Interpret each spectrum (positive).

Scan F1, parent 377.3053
**MINOR (up to 8%)** 71.930 / 151.112 [C10H15O+] / 321.243 [C20H33O3+ loss of C4H8]
**INTERMEDIATE (8 to 33%)** 71.049 [C4H7O+] / 81.070 [C6H9+] / 123.081 [C8H11O+] / 280.207 / 331.260
**DOMINANT (over 33%)** 179.143 [C12H19O+] / 377.305 [C24H41O3+ precursor]
Interpretation: Best ion formula, uncertain: C24H41O3+. Retention time: 9.5 min.

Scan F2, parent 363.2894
**MINOR (up to 8%)** 69.070 [C5H9+] / 81.070 [C6H9+] / 95.086 [C7H11+] / 158.964
**INTERMEDIATE (8 to 33%)** 90.977 / 123.080 [C8H11O+] / 307.227 [C19H31O3+ loss of C4H8] / 331.262 [C22H35O2+ loss of CH4O]
**DOMINANT (over 33%)** 179.143 [C12H19O+] / 363.289 [C23H39O3+ precursor]
Interpretation: The ion is C23H39O3+. Likely class: Fatty Acyls. A better scan would help confirm this. Retention time: 9.9 min.

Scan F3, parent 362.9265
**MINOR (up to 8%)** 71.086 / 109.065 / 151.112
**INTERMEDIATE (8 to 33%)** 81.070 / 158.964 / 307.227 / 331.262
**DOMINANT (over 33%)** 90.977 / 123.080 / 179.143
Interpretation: Reads as salt cluster ion (C5H5O10Na6+). A better scan would help confirm this. Retention time: 10.0 min.

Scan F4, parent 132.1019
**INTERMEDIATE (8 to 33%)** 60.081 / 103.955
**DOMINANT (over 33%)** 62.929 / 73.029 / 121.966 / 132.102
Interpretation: C6H14NO2+; most likely C6H14NO2 as [M]+. No structure assigned. Much of the strong signal is not assigned to this ion. Retention time: 10.0 min.

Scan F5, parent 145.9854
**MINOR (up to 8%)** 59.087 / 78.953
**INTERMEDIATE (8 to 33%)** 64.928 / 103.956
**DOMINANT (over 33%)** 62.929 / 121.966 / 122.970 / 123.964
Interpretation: Likely inorganic or metal-containing ion. Retention time: 10.1 min.

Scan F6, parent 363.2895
**MINOR (up to 8%)** 81.070 [C6H9+] / 95.085 [C7H11+] / 109.065 [C7H9O+]
**INTERMEDIATE (8 to 33%)** 90.977 / 123.080 [C8H11O+] / 158.964 / 307.226 [C19H31O3+ loss of C4H8] / 331.264 [C22H35O2+ loss of CH4O]
**DOMINANT (over 33%)** 179.143 [C12H19O+] / 363.289 [C23H39O3+ precursor]
Interpretation: Tentatively methyl 11-(3,4-dimethyl-5-pentylfuran-2-yl)undec-10-enoate, CCCCCc1oc(C=CCCCCCCCCC(=O)OC)c(C)c1C or a related isomer (C23H38O3, [M+H]+). Retention time: 10.3 min.
Chance of each structure for C23H38O3 [M+H]+: methyl 11-(3,4-dimethyl-5-pentylfuran-2-yl)undec-10-enoate, CCCCCc1oc(C=CCCCCCCCCC(=O)OC)c(C)c1C 0.40; none of these 0.60

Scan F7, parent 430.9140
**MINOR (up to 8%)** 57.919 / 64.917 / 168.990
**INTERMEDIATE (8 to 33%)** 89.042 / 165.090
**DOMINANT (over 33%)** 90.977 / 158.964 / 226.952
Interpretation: Reads as salt cluster ion (C6H6O12Na7+). Retention time: 10.3 min.

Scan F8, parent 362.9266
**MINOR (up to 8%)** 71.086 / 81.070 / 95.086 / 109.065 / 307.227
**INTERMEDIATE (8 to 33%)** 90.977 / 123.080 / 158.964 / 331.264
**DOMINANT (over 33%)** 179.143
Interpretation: Likely inorganic or metal-containing ion. A better scan would help confirm this. Retention time: 10.3 min.

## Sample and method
Source given for the study: environmental samples
Acquired on: Q Exactive
Preparation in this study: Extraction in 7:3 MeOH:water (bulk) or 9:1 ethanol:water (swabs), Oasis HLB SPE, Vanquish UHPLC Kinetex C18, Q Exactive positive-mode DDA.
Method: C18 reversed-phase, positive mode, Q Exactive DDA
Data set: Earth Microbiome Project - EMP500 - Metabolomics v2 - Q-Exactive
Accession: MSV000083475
